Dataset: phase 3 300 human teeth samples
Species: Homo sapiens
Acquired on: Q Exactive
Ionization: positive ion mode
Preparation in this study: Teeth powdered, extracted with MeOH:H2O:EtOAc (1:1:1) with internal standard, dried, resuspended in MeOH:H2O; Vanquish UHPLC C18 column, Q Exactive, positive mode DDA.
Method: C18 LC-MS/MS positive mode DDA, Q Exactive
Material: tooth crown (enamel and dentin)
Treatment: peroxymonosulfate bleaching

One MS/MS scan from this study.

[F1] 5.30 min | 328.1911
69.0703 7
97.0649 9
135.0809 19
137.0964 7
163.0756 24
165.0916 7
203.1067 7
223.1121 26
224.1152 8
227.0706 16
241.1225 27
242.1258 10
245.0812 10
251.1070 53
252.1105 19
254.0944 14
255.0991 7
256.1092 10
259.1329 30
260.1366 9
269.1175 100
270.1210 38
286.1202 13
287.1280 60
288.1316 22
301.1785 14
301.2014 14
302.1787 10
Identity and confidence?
Ion formula probably C20H26NO3+.
Peaks: 69.0703: C5H9+; 97.0649: C6H9O+; 135.0809: C9H11O+; 137.0964: C9H13O+; 163.0756: C10H11O2+; 165.0916: C10H13O2+; 203.1067: C13H15O2+; 223.1121: C16H15O+; 227.0706: C14H11O3+; 241.1225: C16H17O2+ (loss of C4H9NO); 251.1070: C17H15O2+ (loss of C3H11NO); 254.0944: C16H14O3+•; 259.1329: C16H19O3+ (loss of C4H7N); 269.1175: C17H17O3+ (loss of C3H9N)
